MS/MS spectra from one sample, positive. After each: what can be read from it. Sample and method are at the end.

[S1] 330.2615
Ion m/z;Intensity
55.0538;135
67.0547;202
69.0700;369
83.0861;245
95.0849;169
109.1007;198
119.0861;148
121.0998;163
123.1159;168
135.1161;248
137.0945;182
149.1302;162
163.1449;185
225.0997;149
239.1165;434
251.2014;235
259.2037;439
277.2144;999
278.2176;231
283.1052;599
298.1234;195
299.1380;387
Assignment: Fragments with one fitting formula: 119.0861 C9H11+, 109.1007 C8H13+, 95.0849 C7H11+, 83.0861 C6H11+, 69.0700 C5H9+, 67.0547 C5H7+, 55.0538 C4H7+.

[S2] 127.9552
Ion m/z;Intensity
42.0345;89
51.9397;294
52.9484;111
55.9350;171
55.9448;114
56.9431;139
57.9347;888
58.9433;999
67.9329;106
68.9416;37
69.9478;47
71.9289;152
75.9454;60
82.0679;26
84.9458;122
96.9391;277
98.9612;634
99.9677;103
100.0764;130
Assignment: Likely inorganic or metal-containing ion.

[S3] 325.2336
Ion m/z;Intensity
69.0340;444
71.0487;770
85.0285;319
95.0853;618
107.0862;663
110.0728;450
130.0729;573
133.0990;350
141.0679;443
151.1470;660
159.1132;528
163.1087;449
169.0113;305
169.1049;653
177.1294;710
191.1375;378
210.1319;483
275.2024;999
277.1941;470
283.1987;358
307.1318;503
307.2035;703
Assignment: Fragments with one fitting formula: 107.0862 C8H11+, 95.0853 C7H11+, 85.0285 C4H5O2+, 69.0340 C4H5O+.

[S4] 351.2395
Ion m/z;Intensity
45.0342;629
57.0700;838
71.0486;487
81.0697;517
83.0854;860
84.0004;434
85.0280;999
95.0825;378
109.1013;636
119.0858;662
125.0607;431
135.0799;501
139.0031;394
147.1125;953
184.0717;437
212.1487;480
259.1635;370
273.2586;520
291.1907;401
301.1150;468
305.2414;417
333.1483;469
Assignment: Fragments with one fitting formula: 125.0607 C7H9O2+, 119.0858 C9H11+, 109.1013 C8H13+, 85.0280 C4H5O2+, 83.0854 C6H11+, 81.0697 C6H9+, 57.0700 C4H9+, 45.0342 C2H5O+.

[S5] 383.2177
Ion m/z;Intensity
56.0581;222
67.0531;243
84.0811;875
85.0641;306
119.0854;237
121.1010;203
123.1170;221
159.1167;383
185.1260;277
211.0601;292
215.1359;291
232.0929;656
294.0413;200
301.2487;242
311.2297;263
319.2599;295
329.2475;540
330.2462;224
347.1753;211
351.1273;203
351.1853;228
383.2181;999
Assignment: Fragments with one fitting formula: 159.1167 C12H15+, 123.1170 C9H15+, 121.1010 C9H13+, 119.0854 C9H11+, 84.0811 C5H10N+. Possible markers: 84.0811 (lysine or pipecolate immonium).

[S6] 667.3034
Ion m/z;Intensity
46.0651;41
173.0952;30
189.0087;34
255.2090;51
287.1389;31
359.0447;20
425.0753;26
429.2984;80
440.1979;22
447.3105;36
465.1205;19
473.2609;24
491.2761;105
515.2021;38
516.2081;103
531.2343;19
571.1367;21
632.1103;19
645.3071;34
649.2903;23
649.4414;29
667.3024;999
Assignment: Losses from the precursor: H2O to 649.2903. Fragments with one fitting formula: 46.0651 C2H8N+. Tentative formulas, best first: C39H43N2O8+ (82% of fragment height).

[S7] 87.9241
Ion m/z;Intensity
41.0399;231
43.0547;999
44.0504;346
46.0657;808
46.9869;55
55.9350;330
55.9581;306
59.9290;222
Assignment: Losses from the precursor: CO to 59.9290.

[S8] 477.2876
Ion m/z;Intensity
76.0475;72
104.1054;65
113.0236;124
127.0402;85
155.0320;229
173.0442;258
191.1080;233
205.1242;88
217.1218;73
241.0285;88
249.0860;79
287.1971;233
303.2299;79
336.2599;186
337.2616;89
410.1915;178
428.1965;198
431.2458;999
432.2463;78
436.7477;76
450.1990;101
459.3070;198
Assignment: Losses from the precursor: C2H6O to 431.2458. Fragments with one fitting formula: 113.0236 C5H5O3+.

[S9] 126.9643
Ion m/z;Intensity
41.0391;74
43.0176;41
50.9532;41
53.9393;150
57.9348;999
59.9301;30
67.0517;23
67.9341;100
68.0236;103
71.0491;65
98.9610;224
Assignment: Likely inorganic or metal-containing ion.

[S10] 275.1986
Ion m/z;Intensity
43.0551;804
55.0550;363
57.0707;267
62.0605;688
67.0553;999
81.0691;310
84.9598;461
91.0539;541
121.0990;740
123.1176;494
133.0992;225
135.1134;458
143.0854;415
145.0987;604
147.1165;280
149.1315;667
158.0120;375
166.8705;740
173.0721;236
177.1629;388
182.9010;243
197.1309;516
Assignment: Fragments with one fitting formula: 147.1165 C11H15+, 143.0854 C11H11+, 123.1176 C9H15+, 91.0539 C7H7+, 67.0553 C5H7+, 62.0605 C2H8NO+, 57.0707 C4H9+, 55.0550 C4H7+, 43.0551 C3H7+. Possible markers: 91.0539 (benzyl or tropylium).

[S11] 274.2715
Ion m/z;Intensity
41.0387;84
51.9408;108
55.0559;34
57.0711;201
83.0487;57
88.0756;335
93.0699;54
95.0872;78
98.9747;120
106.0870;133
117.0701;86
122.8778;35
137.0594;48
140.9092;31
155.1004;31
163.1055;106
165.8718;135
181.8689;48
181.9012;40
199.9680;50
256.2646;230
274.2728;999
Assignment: Fragments with one fitting formula: 41.0387 C3H5+.

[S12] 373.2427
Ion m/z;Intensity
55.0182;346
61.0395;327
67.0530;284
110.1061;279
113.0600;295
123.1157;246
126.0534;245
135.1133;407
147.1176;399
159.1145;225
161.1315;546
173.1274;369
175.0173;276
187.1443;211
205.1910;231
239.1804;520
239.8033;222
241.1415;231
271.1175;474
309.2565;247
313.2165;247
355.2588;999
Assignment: Fragments with one fitting formula: 147.1176 C11H15+, 55.0182 C3H3O+.

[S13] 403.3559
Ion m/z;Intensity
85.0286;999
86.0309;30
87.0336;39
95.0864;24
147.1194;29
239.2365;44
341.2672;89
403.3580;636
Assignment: Tentative formulas, best first: C27H47O2+ (66% of fragment height). Assuming C27H47O2+: fragment formulas: 239.2365 C16H31O+, 85.0286 C4H5O2+.

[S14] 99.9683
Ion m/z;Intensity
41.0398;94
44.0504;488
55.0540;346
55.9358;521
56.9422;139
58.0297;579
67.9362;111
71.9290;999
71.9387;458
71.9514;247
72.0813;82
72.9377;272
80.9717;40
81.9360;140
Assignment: No annotation.

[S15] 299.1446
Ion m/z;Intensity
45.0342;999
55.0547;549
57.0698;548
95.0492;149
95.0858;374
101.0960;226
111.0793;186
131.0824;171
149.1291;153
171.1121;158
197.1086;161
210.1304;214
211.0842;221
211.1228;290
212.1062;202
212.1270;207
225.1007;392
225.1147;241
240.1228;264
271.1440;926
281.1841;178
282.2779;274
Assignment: Fragments with one fitting formula: 95.0858 C7H11+, 57.0698 C4H9+, 55.0547 C4H7+, 45.0342 C2H5O+.

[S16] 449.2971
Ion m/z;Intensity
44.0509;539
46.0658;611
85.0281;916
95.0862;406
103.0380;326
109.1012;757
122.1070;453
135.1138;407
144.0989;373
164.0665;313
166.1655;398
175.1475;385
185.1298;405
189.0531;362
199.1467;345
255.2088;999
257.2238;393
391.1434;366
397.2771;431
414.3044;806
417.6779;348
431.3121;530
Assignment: Fragments with one fitting formula: 109.1012 C8H13+, 103.0380 C4H7O3+, 95.0862 C7H11+, 85.0281 C4H5O2+, 46.0658 C2H8N+.

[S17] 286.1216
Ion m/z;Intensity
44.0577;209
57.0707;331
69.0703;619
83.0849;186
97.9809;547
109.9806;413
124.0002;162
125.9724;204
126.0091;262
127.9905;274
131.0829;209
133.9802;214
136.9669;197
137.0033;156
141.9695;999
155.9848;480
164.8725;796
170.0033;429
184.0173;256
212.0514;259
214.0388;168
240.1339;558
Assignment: Fragments with one fitting formula: 83.0849 C6H11+, 69.0703 C5H9+, 57.0707 C4H9+.

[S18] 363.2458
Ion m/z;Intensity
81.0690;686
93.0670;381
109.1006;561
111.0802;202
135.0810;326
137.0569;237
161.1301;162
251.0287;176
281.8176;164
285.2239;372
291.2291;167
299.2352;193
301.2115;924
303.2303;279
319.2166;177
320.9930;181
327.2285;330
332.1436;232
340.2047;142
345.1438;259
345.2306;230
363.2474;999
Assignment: Fragments with one fitting formula: 135.0810 C9H11O+, 109.1006 C8H13+.

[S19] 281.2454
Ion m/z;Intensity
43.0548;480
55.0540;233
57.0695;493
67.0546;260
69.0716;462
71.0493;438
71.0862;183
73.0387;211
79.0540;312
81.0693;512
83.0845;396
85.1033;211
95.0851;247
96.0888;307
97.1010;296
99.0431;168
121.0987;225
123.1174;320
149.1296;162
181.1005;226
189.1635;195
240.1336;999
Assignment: Fragments with one fitting formula: 97.1010 C7H13+, 95.0851 C7H11+, 83.0845 C6H11+, 81.0693 C6H9+, 79.0540 C6H7+, 73.0387 C2H5N2O+, 71.0862 C5H11+, 67.0546 C5H7+, 57.0695 C4H9+, 55.0540 C4H7+, 43.0548 C3H7+.

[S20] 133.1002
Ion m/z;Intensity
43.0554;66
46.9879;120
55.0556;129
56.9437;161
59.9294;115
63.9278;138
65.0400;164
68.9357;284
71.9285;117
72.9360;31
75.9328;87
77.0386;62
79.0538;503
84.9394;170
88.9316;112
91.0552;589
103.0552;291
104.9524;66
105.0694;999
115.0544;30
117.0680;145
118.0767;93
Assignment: Best ion formula, uncertain: C10H13+. The call may need more than this one scan.
Annotated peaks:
  43.0554 C3H7+ (C7H6 lost)
  77.0386 C6H5+ (C4H8 lost)
  79.0538 C6H7+ (C4H6 lost)
  91.0552 C7H7+ (C3H6 lost)
  103.0552 C8H7+ (C2H6 lost)
  105.0694 C8H9+ (C2H4 lost)

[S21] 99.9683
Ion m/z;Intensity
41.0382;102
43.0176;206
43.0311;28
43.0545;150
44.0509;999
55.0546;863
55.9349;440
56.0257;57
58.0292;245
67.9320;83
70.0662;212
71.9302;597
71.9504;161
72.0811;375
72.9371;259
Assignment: Unknown.

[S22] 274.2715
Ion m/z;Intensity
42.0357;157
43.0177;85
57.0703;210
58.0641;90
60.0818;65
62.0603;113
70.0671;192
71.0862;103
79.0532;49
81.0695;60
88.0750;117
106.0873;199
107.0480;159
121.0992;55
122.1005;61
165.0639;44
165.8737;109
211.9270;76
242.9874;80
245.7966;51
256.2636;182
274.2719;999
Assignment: Fragments with one fitting formula: 88.0750 C4H10NO+, 71.0862 C5H11+, 62.0603 C2H8NO+, 60.0818 C3H10N+, 58.0641 C3H8N+, 57.0703 C4H9+, 43.0177 C2H3O+.

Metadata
Organism: Homo sapiens
Mass spectrometer: 6545 Q-TOF LC/MS
Study: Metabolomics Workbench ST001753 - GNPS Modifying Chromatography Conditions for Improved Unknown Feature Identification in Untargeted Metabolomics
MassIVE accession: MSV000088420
